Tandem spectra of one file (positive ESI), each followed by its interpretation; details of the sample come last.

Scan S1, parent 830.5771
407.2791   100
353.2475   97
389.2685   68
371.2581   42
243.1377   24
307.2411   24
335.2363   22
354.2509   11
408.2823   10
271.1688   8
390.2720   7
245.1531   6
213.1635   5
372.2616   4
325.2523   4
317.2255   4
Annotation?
[2M+NH4]+ of C24H38O5; a weak lead is CC(CCC(=O)O)C1CCC2C3C(=O)C(O)C4CC(O)CCC4(C)C3CCC12C or something close to it. This ion alone may not settle the call. Retention time: 277 s.
Peak formulas, by exact mass: 213.1635 C16H21+ | 243.1377 C16H19O2+ | 245.1531 C16H21O2+ | 271.1688 C18H23O2+ | 307.2411 C23H31+ | 317.2255 C24H29+ | 325.2523 C23H33O+ | 335.2363 C24H31O+ | 353.2475 C24H33O2+ | 371.2581 C24H35O3+ | 389.2685 C24H37O4+ | 407.2791 C24H39O5+

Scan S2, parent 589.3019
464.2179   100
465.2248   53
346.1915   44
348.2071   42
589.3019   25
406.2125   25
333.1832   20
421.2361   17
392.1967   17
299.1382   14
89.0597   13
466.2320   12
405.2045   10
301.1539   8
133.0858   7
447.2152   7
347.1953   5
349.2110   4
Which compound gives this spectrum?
C33H41N4O6+; most likely C33H40N4O6 as [M+H]+. No structure assigned. Retention time: 277 s.
Peak formulas, by exact mass: 299.1382 C17H19N2O3+ | 301.1539 C17H21N2O3+ | 333.1832 C21H23N3O+• | 346.1915 C22H24N3O+ | 348.2071 C22H26N3O+ | 392.1967 C23H26N3O3+ | 406.2125 C24H28N3O3+ | 464.2179 C26H30N3O5+ | 465.2248 C26H31N3O5+• | 466.2320 C26H32N3O5+ | 589.3019 C33H41N4O6+ precursor
Candidates for C33H40N4O6 [M+H]+, with the chance of each: 0.10 CC=C1C(=CC2=NC(=Cc3[nH]c(CC4NC(=O)C(CC)=C4C)c(C)c3CCC(=O)O)C(CCC(=O)O)=C2C)NC(=O)C1C (in silico) | 0.90 something else

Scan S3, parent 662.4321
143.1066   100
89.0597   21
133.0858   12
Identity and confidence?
Likely CCCCCC(=O)OCCOCCOCCOCCOCCOCCOCCOCCOCCOCCOCCOCCO (C30H60O14, [M+NH4]+). Retention time: 278 s.
Peak formulas, by exact mass: 89.0597 C4H9O2+ (*CCOCCO) | 143.1066 C8H15O2+ (*CCOC(=O)CCCCC)
Candidates for C30H60O14 [M+NH4]+, with the chance of each: 0.74 CCCCCC(=O)OCCOCCOCCOCCOCCOCCOCCOCCOCCOCCOCCOCCO | 0.26 something else

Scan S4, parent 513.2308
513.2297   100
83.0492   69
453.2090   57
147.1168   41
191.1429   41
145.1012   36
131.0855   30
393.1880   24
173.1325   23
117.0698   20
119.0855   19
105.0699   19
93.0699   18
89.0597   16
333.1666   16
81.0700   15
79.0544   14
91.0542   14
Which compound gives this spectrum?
C23H38NaO11+; most likely C23H38O11 as [M+Na]+. No structure assigned. This ion alone may not settle the call. Retention time: 278 s.
Peak formulas, by exact mass: 79.0544 C6H7+ | 81.0700 C6H9+ | 83.0492 C5H7O+ | 89.0597 C4H9O2+ | 91.0542 C7H7+ | 93.0699 C7H9+ | 105.0699 C8H9+ | 117.0698 C9H9+ | 119.0855 C9H11+ | 131.0855 C10H11+ | 145.1012 C11H13+ | 147.1168 C11H15+ | 173.1325 C13H17+ | 191.1429 C13H19O+ | 333.1666 C17H26NaO5+ | 393.1880 C19H30NaO7+ | 453.2090 C21H34NaO9+ loss of C2H4O2 | 513.2297 C23H38NaO11+ precursor

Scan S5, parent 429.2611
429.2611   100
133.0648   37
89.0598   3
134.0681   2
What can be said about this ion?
Best ion formula, uncertain: C24H38NaO5+. Retention time: 278 s.
Peak formulas, by exact mass: 133.0648 C9H9O+ | 429.2611 C24H38NaO5+ precursor

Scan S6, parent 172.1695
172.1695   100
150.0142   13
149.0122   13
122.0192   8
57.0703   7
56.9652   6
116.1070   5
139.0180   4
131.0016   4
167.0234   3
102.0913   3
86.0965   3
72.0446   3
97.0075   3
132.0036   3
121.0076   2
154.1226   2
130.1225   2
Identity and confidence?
C10H22NO+; most likely C10H21NO as [M+H]+. No structure assigned. Retention time: 279 s.

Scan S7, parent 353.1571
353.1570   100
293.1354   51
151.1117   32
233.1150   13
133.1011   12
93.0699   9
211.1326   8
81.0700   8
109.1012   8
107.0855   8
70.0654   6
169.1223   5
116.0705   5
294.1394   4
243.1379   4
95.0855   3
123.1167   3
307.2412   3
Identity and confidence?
Losses from the precursor: C2H4O2 to 293.1354. Small ions: 169.1223 C10H17O2+, 151.1117 C10H15O+, 123.1167 C9H15+, 116.0705 C5H10NO2+, 109.1012 C8H13+, 107.0855 C8H11+, 95.0855 C7H11+, 93.0699 C7H9+, 81.0700 C6H9+, 70.0654 C4H8N+. No formula scored well. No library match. Retention time: 279 s.

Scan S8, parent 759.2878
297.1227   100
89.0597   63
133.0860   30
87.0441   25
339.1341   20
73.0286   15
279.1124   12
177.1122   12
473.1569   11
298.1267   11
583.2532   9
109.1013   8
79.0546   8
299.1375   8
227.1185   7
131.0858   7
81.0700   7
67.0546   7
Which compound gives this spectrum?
C39H43N4O12+; most likely C39H42N4O12 as [M+H]+. No structure assigned. A better scan would help confirm this. Retention time: 280 s.
Peak formulas, by exact mass: 67.0546 C5H7+ | 73.0286 C3H5O2+ | 79.0546 C6H7+ | 81.0700 C6H9+ | 87.0441 C4H7O2+ | 89.0597 C4H9O2+ | 109.1013 C8H13+ | 131.0858 C10H11+ | 177.1122 C8H17O4+ | 227.1185 C14H15N2O+ | 279.1124 C17H15N2O2+ | 297.1227 C17H17N2O3+ | 339.1341 C19H19N2O4+ | 473.1569 C23H25N2O9+

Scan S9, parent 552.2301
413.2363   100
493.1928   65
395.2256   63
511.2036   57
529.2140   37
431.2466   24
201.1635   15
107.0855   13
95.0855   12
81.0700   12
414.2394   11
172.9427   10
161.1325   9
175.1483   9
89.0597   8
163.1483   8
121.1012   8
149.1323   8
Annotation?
Small ions: 163.1483 C12H19+, 161.1325 C12H17+, 149.1323 C11H17+, 121.1012 C9H13+, 107.0855 C8H11+, 95.0855 C7H11+, 89.0597 C4H9O2+, 81.0700 C6H9+. No formula scored well. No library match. Retention time: 281 s.

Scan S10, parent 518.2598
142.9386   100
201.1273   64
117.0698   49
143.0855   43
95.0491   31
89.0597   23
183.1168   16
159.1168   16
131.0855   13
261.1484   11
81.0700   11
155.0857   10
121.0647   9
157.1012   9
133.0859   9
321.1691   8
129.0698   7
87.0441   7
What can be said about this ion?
C24H40NO11+; most likely C24H36O11 as [M+NH4]+. No structure assigned. Retention time: 283 s.
Peak formulas, by exact mass: 81.0700 C6H9+ | 87.0441 C4H7O2+ | 89.0597 C4H9O2+ | 95.0491 C6H7O+ | 117.0698 C9H9+ | 121.0647 C8H9O+ | 129.0698 C10H9+ | 131.0855 C10H11+ | 143.0855 C11H11+ | 155.0857 C12H11+ | 157.1012 C12H13+ | 159.1168 C12H15+ | 183.1168 C14H15+ | 201.1273 C14H17O+ | 261.1484 C16H21O3+ | 321.1691 C18H25O5+

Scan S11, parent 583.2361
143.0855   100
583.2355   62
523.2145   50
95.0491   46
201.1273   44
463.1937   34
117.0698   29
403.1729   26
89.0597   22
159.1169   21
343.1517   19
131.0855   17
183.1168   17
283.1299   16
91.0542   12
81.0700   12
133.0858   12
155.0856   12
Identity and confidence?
Best ion formula, uncertain: C26H40NaO13+. Retention time: 283 s.
Peak formulas, by exact mass: 81.0700 C6H9+ | 89.0597 C4H9O2+ | 91.0542 C7H7+ | 95.0491 C6H7O+ | 117.0698 C9H9+ | 131.0855 C10H11+ | 143.0855 C11H11+ | 155.0856 C12H11+ | 159.1169 C12H15+ | 183.1168 C14H15+ | 201.1273 C14H17O+ | 283.1299 C16H20NaO3+ | 343.1517 C18H24NaO5+ | 403.1729 C20H28NaO7+ | 463.1937 C22H32NaO9+ | 523.2145 C24H36NaO11+ loss of C2H4O2 | 583.2355 C26H40NaO13+ precursor

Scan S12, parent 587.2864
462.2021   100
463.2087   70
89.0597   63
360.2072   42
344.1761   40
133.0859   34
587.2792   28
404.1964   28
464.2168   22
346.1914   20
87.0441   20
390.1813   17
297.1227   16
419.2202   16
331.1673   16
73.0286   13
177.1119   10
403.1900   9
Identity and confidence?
C33H39N4O6+; most likely C33H38N4O6 as [M+H]+. No structure assigned. Likely class: Tetrapyrroles and derivatives. Retention time: 284 s.
Peak formulas, by exact mass: 73.0286 C3H5O2+ | 87.0441 C4H7O2+ | 297.1227 C17H17N2O3+ | 331.1673 C21H21N3O+• | 344.1761 C22H22N3O+ | 346.1914 C22H24N3O+ | 360.2072 C23H26N3O+ | 390.1813 C23H24N3O3+ | 403.1900 C26H27O4+ | 404.1964 C24H26N3O3+ | 462.2021 C26H28N3O5+ | 463.2087 C26H29N3O5+• | 464.2168 C26H30N3O5+
Candidates for C33H38N4O6 [M+H]+, with the chance of each: 0.12 C=CC1=C(C)C(=O)NC1=CC1=NC(=Cc2[nH]c(CC3NC(=O)C(CC)=C3C)c(C)c2CCC(=O)O)C(CCC(=O)O)=C1C (in silico) | 0.88 something else

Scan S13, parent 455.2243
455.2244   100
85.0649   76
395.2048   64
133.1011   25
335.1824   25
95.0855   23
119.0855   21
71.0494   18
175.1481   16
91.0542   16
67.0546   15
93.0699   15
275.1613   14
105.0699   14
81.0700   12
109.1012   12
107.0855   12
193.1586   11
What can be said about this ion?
C21H36NaO9+; most likely C21H36O9 as [M+Na]+. No structure assigned. Retention time: 284 s.
Peak formulas, by exact mass: 67.0546 C5H7+ | 71.0494 C4H7O+ | 81.0700 C6H9+ | 85.0649 C5H9O+ | 91.0542 C7H7+ | 93.0699 C7H9+ | 95.0855 C7H11+ | 105.0699 C8H9+ | 107.0855 C8H11+ | 109.1012 C8H13+ | 119.0855 C9H11+ | 175.1481 C13H19+ | 193.1586 C13H21O+ | 275.1613 C15H24NaO3+ | 335.1824 C17H28NaO5+ | 395.2048 C19H32NaO7+ loss of C2H4O2 | 455.2244 C21H36NaO9+ precursor

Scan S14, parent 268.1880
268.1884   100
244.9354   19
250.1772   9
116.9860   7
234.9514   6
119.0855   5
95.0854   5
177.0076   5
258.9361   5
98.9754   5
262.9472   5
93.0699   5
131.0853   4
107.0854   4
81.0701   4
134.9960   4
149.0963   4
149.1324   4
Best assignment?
C13H27NNaO3+; most likely C13H27NO3 as [M+Na]+. No structure assigned. This ion alone may not settle the call. Retention time: 285 s.
Peak formulas, by exact mass: 81.0701 C6H9+ | 93.0699 C7H9+ | 95.0854 C7H11+ | 107.0854 C8H11+ | 119.0855 C9H11+ | 131.0853 C10H11+ | 149.0963 C10H13O+ | 149.1324 C11H17+ | 250.1772 C13H25NNaO2+ loss of H2O | 268.1884 C13H27NNaO3+ precursor

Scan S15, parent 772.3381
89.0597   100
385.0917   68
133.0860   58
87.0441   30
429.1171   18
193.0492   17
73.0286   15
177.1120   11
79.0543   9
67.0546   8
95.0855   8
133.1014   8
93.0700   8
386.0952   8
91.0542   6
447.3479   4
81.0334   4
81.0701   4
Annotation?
Best ion formula, uncertain: C36H54NO17+. Retention time: 286 s.
Peak formulas, by exact mass: 67.0546 C5H7+ | 73.0286 C3H5O2+ | 79.0543 C6H7+ | 81.0334 C5H5O+ | 81.0701 C6H9+ | 87.0441 C4H7O2+ | 89.0597 C4H9O2+ | 91.0542 C7H7+ | 93.0700 C7H9+ | 95.0855 C7H11+ | 177.1120 C8H17O4+ | 193.0492 C10H9O4+ | 385.0917 C20H17O8+ | 447.3479 C28H47O4+
Candidates for C36H50O17 [M+NH4]+, with the chance of each: 0.10 O=C(OCCOCCOCCOCCO)c1ccc(C(=O)OCCOCCOC(=O)c2ccc(C(=O)OCCOCCOCCOCCO)cc2)cc1 (in silico) | 0.90 something else

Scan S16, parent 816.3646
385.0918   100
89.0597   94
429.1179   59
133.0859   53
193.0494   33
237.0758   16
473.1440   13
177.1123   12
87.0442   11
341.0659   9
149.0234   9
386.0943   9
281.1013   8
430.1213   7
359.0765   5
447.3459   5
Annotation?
C38H58NO18+; most likely C38H54O18 as [M+NH4]+. No structure assigned. Retention time: 286 s.
Peak formulas, by exact mass: 87.0442 C4H7O2+ | 89.0597 C4H9O2+ | 149.0234 C8H5O3+ | 177.1123 C8H17O4+ | 193.0494 C10H9O4+ | 237.0758 C12H13O5+ | 281.1013 C14H17O6+ | 341.0659 C18H13O7+ | 359.0765 C18H15O8+ | 385.0918 C20H17O8+ | 429.1179 C22H21O9+ | 447.3459 C28H47O4+

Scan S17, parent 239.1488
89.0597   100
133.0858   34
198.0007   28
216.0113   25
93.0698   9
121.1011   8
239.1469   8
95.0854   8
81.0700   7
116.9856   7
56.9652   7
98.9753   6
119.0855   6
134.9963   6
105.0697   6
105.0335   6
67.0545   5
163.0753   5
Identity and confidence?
Tentatively pentaethylene glycol, OCCOCCOCCOCCOCCO (C10H22O6, [M+H]+). Retention time: 286 s.
Peak formulas, by exact mass: 67.0545 C5H7+ | 81.0700 C6H9+ | 89.0597 C4H9O2+ | 93.0698 C7H9+ | 95.0854 C7H11+ | 105.0335 C7H5O+ | 105.0697 C8H9+ | 119.0855 C9H11+ | 121.1011 C9H13+ | 239.1469 C10H23O6+ precursor
Candidates for C10H22O6 [M+H]+, with the chance of each: 0.66 pentaethylene glycol, OCCOCCOCCOCCOCCO | 0.34 something else

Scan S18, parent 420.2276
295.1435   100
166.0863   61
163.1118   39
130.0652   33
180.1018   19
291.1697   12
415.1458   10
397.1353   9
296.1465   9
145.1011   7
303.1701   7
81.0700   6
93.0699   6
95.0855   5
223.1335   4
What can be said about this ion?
C25H30N3O3+; most likely C25H29N3O3 as [M+H]+. No structure assigned. Retention time: 287 s.
Peak formulas, by exact mass: 81.0700 C6H9+ | 93.0699 C7H9+ | 95.0855 C7H11+ | 130.0652 C9H8N+ | 145.1011 C11H13+ | 163.1118 C11H15O+ | 166.0863 C9H12NO2+ | 180.1018 C10H14NO2+ | 223.1335 C13H19O3+ | 291.1697 C16H23N2O3+ | 295.1435 C18H19N2O2+ | 303.1701 C17H23N2O3+

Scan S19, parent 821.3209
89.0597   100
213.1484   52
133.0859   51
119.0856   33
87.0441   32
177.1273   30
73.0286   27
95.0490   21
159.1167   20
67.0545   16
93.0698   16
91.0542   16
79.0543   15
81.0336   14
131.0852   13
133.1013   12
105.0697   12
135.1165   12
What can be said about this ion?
Best ion formula, uncertain: C38H54NaO18+. This ion alone may not settle the call. Retention time: 287 s.
Peak formulas, by exact mass: 67.0545 C5H7+ | 73.0286 C3H5O2+ | 79.0543 C6H7+ | 81.0336 C5H5O+ | 87.0441 C4H7O2+ | 89.0597 C4H9O2+ | 91.0542 C7H7+ | 93.0698 C7H9+ | 95.0490 C6H7O+ | 105.0697 C8H9+ | 119.0856 C9H11+ | 131.0852 C10H11+ | 135.1165 C10H15+ | 159.1167 C12H15+ | 177.1273 C12H17O+ | 213.1484 C12H21O3+

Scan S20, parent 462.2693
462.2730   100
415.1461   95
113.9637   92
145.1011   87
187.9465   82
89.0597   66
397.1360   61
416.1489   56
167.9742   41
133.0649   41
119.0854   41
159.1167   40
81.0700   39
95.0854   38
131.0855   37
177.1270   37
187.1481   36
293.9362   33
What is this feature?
Small ions: 159.1167 C12H15+, 145.1011 C11H13+, 131.0855 C10H11+, 119.0854 C9H11+, 95.0854 C7H11+, 89.0597 C4H9O2+, 81.0700 C6H9+. No formula scored well. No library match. Retention time: 287 s.

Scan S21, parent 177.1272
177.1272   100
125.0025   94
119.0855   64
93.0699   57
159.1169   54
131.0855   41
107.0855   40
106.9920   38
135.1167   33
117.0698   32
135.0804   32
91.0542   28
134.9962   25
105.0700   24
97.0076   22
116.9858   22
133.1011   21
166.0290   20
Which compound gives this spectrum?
Ion formula C12H17O+; adduct and structure open. Retention time: 288 s.
Peak formulas, by exact mass: 91.0542 C7H7+ loss of C5H10O | 93.0699 C7H9+ loss of C5H8O | 105.0700 C8H9+ loss of C4H8O | 107.0855 C8H11+ loss of C4H6O | 117.0698 C9H9+ loss of C3H8O | 119.0855 C9H11+ loss of C3H6O | 131.0855 C10H11+ loss of C2H6O | 135.0804 C9H11O+ loss of C3H6 | 135.1167 C10H15+ loss of C2H2O | 159.1169 C12H15+ loss of H2O | 177.1272 C12H17O+ precursor

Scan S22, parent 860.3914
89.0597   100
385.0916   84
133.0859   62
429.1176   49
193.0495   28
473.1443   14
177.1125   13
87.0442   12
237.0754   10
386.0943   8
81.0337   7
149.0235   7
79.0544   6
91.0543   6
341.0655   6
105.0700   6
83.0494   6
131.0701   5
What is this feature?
C40H62NO19+; most likely C40H58O19 as [M+NH4]+. No structure assigned. Retention time: 288 s.
Peak formulas, by exact mass: 79.0544 C6H7+ | 81.0337 C5H5O+ | 83.0494 C5H7O+ | 87.0442 C4H7O2+ | 89.0597 C4H9O2+ | 91.0543 C7H7+ | 105.0700 C8H9+ | 131.0701 C6H11O3+ | 149.0235 C8H5O3+ | 177.1125 C8H17O4+ | 193.0495 C10H9O4+ | 237.0754 C12H13O5+ | 341.0655 C18H13O7+ | 385.0916 C20H17O8+ | 429.1176 C22H21O9+ | 473.1443 C24H25O10+

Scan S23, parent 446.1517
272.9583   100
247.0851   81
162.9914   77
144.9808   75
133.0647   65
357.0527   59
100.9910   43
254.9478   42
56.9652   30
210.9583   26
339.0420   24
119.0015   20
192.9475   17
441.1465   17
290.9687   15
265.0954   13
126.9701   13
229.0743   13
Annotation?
No formula scored well. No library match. Retention time: 288 s.

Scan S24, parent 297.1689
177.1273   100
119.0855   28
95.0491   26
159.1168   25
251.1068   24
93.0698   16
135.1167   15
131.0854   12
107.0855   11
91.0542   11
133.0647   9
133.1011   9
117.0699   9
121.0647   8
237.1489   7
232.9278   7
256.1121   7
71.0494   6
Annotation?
Losses from the precursor: C6H10O5 to 135.1167. Small ions: 159.1168 C12H15+, 135.1167 C10H15+, 131.0854 C10H11+, 121.0647 C8H9O+, 119.0855 C9H11+, 117.0699 C9H9+, 107.0855 C8H11+, 95.0491 C6H7O+, 93.0698 C7H9+, 91.0542 C7H7+, 71.0494 C4H7O+. Ranked ion formulas (unconfirmed): C16H25O5+ (87% of fragment height). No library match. Retention time: 288 s.

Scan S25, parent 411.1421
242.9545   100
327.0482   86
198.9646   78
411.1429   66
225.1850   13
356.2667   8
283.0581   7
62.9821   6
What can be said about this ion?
Ranked ion formulas (unconfirmed): C16H28O10P+ (72% of fragment height). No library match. Retention time: 289 s.

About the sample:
Organism: Homo sapiens
MS platform: Q Exactive
Study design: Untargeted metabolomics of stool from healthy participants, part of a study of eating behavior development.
Sample: clinical group: healthy; material: stool; method: C18 RP-UHPLC, Q Exactive, positive mode; extract: ethanol-water (9:1)
Dataset: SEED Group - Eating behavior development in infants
Keywords: Metabolomics
